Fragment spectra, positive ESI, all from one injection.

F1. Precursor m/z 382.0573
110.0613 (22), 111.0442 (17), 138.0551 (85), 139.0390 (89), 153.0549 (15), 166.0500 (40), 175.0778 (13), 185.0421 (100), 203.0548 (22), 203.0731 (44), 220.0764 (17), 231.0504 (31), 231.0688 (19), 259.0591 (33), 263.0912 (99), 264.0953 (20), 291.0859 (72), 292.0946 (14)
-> Low-mass fragments fit 153.0549 C8H9O3+, 139.0390 C7H7O3+, 138.0551 C7H8NO2+, 111.0442 C6H7O2+. No formula scored well. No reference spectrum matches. Retention time: 47 s.

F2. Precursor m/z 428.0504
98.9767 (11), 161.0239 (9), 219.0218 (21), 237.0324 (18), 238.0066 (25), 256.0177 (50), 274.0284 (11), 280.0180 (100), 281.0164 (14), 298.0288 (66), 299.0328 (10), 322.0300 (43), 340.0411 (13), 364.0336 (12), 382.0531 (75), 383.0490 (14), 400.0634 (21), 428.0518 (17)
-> Reads as metal adduct ion. Retention time: 47 s.

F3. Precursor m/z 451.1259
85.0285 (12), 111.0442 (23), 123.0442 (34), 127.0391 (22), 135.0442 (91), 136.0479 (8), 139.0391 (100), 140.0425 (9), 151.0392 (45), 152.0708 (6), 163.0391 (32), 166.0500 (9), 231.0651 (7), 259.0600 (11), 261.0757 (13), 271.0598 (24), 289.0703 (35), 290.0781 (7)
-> Low-mass fragments fit 152.0708 C8H10NO2+, 139.0391 C7H7O3+, 127.0391 C6H7O3+, 123.0442 C7H7O2+, 111.0442 C6H7O2+, 85.0285 C4H5O2+. No formula scored well. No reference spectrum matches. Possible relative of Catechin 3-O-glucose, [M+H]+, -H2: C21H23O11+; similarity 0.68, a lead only. Retention time: 48 s.

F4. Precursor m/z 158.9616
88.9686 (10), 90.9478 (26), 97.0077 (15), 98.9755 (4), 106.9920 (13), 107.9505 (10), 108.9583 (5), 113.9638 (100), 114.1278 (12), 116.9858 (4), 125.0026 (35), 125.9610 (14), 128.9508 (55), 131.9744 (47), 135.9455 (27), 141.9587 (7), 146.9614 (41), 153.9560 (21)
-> Reads as inorganic or metal-containing ion. Retention time: 48 s.

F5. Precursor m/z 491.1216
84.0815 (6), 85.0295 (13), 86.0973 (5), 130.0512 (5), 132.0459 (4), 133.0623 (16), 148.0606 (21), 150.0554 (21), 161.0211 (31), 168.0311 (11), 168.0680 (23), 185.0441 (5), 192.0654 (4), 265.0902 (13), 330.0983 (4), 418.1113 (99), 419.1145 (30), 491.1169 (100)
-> Low-mass fragments fit 148.0606 C5H10NO4+, 84.0815 C5H10N+. No formula scored well. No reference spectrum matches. Retention time: 49 s.

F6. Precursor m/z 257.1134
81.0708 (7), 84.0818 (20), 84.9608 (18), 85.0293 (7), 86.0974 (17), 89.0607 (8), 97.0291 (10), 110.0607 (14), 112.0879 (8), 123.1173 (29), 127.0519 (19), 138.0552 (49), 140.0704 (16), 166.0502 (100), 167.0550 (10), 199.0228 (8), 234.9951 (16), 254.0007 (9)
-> Precursor loses C3H9NO2 to 166.0502. Best ion formula, uncertain: C11H17N2O5+. A better scan would help confirm this. Retention time: 51 s.

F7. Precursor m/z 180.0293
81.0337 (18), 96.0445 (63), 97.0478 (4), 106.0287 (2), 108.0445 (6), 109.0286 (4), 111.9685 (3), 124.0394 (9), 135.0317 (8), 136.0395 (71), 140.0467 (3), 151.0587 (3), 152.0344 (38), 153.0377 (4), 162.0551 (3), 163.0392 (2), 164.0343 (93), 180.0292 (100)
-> Precursor loses CO to 152.0344, CO2 to 136.0395. Composition C8H6NO4+; not identified further. Retention time: 51 s.
Ranked candidates: 7-hydroxy-4H-1,4-benzoxazine-2,3-dione, O=c1[nH]c2ccc(O)cc2oc1=O as [M+H]+ 0.09 | TRIBOA, O=C1C(O)Oc2cc(O)ccc2N1O as [M+H-H2O]+ 0.06 | none of these 0.85

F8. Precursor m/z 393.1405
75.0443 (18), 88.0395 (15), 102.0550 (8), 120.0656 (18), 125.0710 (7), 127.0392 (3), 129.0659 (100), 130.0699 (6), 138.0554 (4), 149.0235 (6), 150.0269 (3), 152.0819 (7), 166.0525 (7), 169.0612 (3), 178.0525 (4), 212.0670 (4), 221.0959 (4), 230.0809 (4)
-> Low-mass fragments fit 152.0819 C7H10N3O+, 129.0659 C5H9N2O2+, 125.0710 C6H9N2O+, 120.0656 C4H10NO3+, 102.0550 C4H8NO2+, 88.0395 C3H6NO2+, 75.0443 C3H7O2+. Formula candidates: C17H21N4O7+ (score 0.52, explains 96%). Top candidate: [M+H]+ of C17H20N4O7. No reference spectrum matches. Retention time: 52 s.

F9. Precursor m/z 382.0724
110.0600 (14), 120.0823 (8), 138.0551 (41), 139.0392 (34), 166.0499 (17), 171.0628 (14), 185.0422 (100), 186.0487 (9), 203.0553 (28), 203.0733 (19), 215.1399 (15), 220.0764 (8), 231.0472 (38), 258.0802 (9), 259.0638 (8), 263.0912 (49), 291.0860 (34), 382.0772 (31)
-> Low-mass fragments fit 139.0392 C7H7O3+, 138.0551 C7H8NO2+, 110.0600 C6H8NO+. Formula candidates: C18H15F3NO3S+ (score 0.27, explains 89%). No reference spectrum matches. Retention time: 53 s.

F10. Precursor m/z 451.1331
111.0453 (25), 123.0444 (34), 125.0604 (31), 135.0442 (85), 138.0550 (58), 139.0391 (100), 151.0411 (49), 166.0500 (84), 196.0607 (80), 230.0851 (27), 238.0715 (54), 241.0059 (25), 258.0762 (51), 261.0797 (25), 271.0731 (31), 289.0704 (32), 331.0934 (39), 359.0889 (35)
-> Low-mass fragments fit 139.0391 C7H7O3+, 138.0550 C7H8NO2+, 125.0604 C7H9O2+, 123.0444 C7H7O2+. No formula scored well. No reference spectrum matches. Retention time: 54 s.

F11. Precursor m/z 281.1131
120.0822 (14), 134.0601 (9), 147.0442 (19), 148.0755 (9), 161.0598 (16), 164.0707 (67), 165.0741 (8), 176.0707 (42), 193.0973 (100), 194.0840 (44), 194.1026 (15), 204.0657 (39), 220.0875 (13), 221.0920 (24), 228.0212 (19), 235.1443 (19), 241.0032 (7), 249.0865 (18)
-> Precursor loses CH4O to 249.0865, C2H4O2 to 221.0920. Best ion formula, uncertain: C13H17N2O5+. Retention time: 54 s.

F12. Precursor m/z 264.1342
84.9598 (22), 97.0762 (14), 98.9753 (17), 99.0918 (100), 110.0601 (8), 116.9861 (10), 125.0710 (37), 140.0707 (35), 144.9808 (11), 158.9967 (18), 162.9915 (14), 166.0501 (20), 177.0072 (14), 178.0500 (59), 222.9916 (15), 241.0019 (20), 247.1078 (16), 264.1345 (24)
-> Precursor loses NH3 to 247.1078. Ion C13H18N3O3+, likely [M+H]+ of C13H17N3O3; structure open. Retention time: 54 s.

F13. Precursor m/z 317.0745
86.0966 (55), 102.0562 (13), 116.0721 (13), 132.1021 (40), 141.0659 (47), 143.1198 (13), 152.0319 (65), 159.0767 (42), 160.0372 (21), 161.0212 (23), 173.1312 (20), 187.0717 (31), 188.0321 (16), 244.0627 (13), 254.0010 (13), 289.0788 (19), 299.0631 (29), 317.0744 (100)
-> Precursor loses H2O to 299.0631, CO to 289.0788, C5H7NO3 to 188.0321. Low-mass fragments fit 159.0767 C6H11N2O3+, 141.0659 C6H9N2O2+, 132.1021 C6H14NO2+, 86.0966 C5H12N+. Commonly read as 86.0966 (leucine or isoleucine immonium), though other structures fit. No formula scored well. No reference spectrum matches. Retention time: 54 s.

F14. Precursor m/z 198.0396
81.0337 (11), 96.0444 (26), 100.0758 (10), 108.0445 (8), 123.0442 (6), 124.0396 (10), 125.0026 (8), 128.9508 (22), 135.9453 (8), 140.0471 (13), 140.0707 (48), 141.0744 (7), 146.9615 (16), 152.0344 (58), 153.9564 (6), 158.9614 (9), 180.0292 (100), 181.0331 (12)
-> Precursor loses H2O to 180.0292, CH2O2 to 152.0344. Ion C8H8NO5+, likely [M+H]+ of C8H7NO5; structure open. Retention time: 55 s.

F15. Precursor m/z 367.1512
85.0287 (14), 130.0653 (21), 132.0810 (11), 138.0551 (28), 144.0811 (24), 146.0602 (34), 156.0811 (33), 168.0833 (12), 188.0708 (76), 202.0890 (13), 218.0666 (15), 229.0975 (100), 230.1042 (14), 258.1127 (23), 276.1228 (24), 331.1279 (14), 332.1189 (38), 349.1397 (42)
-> Precursor loses H2O to 349.1397. [M+H]+ of C17H22N2O7; probably 1-beta-D-Glucopyranosyl-L-tryptophan, NC(Cc1cn(C2OC(CO)C(O)C(O)C2O)c2ccccc12)C(=O)O or a near isomer. Retention time: 56 s.
Ranked candidates for C17H22N2O7 [M+H]+: Tryptophan 2-C-mannoside, NC(Cc1c(C2OC(CO)C(O)C(O)C2O)[nH]c2ccccc12)C(=O)O 0.30 | 1-beta-D-Glucopyranosyl-L-tryptophan, NC(Cc1cn(C2OC(CO)C(O)C(O)C2O)c2ccccc12)C(=O)O 0.22 | O=C(O)C1Cc2c([nH]c3ccccc23)C(C(O)C(O)C(O)C(O)CO)N1 0.03 | none of these 0.45

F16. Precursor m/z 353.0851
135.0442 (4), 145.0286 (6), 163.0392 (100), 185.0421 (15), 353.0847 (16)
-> [M+Na]+ of C14H18O9; probably Vanillic acid 4-beta-d-glucoside, COc1cc(C(=O)O)ccc1OC1OC(CO)C(O)C(O)C1O or a near isomer. Retention time: 57 s.
Ranked candidates for C14H18O9 [M+Na]+: Vanillic acid 4-beta-d-glucoside, COc1cc(C(=O)O)ccc1OC1OC(CO)C(O)C(O)C1O 0.10 | none of these 0.90

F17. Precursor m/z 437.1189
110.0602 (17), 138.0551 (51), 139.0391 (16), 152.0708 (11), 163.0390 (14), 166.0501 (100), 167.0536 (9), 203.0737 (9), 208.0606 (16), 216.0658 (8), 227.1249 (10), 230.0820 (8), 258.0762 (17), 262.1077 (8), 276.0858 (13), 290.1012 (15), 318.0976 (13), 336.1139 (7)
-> Low-mass fragments fit 152.0708 C8H10NO2+, 139.0391 C7H7O3+, 138.0551 C7H8NO2+, 110.0602 C6H8NO+. Formula candidates: C19H21N2O10+ (score 0.84, explains 93%). Top candidate: [M+H]+ of C19H20N2O10. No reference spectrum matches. Retention time: 57 s.

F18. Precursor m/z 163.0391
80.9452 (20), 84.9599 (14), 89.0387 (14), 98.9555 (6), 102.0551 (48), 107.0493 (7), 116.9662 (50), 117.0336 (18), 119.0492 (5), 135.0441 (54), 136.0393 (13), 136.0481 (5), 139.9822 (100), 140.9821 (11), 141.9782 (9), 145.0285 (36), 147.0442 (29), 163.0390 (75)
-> Precursor loses H2O to 145.0285, CO to 135.0441, CH2O2 to 117.0336, C2H2O3 to 89.0387. Best ion formula, uncertain: C9H7O3+. Much of the strong signal is not assigned to this ion. Retention time: 59 s.

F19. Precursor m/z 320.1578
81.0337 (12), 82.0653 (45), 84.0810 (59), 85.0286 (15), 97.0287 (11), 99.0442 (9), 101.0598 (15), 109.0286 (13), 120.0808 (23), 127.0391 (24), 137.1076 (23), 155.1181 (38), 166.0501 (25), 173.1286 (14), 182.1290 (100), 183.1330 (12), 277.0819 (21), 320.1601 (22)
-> Low-mass fragments fit 155.1181 C8H15N2O+, 137.1076 C8H13N2+, 127.0391 C6H7O3+, 120.0808 C8H10N+, 101.0598 C5H9O2+, 85.0286 C4H5O2+, 84.0810 C5H10N+, 82.0653 C5H8N+. Commonly read as 120.0808 (phenylalanine immonium), 84.0810 (lysine or pipecolate immonium), though other structures fit. No formula scored well. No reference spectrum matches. Retention time: 59 s.

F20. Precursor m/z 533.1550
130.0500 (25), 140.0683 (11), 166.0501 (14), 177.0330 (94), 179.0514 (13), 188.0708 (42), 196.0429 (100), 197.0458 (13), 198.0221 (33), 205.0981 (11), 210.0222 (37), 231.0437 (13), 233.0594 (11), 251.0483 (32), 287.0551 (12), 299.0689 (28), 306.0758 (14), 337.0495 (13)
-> Ion C20H29N4O11S+, likely [M+H]+ of C20H28N4O11S; structure open. Class: Carboxylic acids and derivatives. Retention time: 59 s.

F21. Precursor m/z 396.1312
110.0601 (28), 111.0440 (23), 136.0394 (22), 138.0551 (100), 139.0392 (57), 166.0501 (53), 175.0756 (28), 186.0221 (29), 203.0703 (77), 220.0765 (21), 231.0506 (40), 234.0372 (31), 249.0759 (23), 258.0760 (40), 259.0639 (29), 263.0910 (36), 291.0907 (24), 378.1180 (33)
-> Probably not a sample metabolite as such: calcium adduct ion, CaC15H27NO7Na+. Retention time: 59 s.

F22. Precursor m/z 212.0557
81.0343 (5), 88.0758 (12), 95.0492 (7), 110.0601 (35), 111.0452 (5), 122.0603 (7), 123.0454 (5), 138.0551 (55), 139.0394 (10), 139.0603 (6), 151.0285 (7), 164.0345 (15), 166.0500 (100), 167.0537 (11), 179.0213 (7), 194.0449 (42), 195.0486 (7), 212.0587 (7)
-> Precursor loses H2O to 194.0449, CH2O2 to 166.0500, C2H2O3 to 138.0551. [M+H]+ of C9H9NO5, probably DIMBOA, COc1ccc2c(c1)OC(O)C(=O)N2O. Class: Benzoxazines. Retention time: 60 s.
Ranked candidates for C9H9NO5 [M+H]+: DIMBOA, COc1ccc2c(c1)OC(O)C(=O)N2O 0.76 | none of these 0.24

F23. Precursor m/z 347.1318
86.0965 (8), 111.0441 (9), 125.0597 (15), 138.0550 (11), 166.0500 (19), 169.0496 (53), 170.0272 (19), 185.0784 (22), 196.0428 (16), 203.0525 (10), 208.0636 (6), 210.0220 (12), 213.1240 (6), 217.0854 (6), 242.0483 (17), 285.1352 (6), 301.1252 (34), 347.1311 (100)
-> Precursor loses C6H10O5 to 185.0784. Low-mass fragments fit 138.0550 C7H8NO2+, 125.0597 C7H9O2+, 111.0441 C6H7O2+, 86.0965 C5H12N+. Commonly read as 86.0965 (leucine or isoleucine immonium), though other structures fit. No formula scored well. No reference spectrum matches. Retention time: 60 s.

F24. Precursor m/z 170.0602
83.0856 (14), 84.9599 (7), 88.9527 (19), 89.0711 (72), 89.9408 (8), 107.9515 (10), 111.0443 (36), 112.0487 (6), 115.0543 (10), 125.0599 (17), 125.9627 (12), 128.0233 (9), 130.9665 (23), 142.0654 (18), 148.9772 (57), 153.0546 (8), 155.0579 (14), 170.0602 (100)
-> Precursor loses CO to 142.0654. Composition C11H8NO+; not identified further. Another ion of the same compound would help confirm this. Much of the strong signal is not assigned to this ion. Retention time: 61 s.

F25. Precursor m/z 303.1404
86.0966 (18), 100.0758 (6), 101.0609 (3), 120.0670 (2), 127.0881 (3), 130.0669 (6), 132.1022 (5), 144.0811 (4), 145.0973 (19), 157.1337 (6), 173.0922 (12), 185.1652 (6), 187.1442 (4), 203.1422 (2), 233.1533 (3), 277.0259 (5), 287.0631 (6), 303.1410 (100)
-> Low-mass fragments fit 100.0758 C5H10NO+, 86.0966 C5H12N+. Commonly read as 86.0966 (leucine or isoleucine immonium), though other structures fit. No formula scored well. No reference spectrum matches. Retention time: 62 s.

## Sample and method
Source: Zea mays with Bacillus subtilis
Mass spectrometer: Q-Exactive
Preparation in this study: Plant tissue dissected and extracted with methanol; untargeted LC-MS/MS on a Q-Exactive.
Sample metadata: treatment: Bacillus subtilis inoculation; material: corn plant tissue; extract: methanol
Project: Corn-Bacillus Interaction V
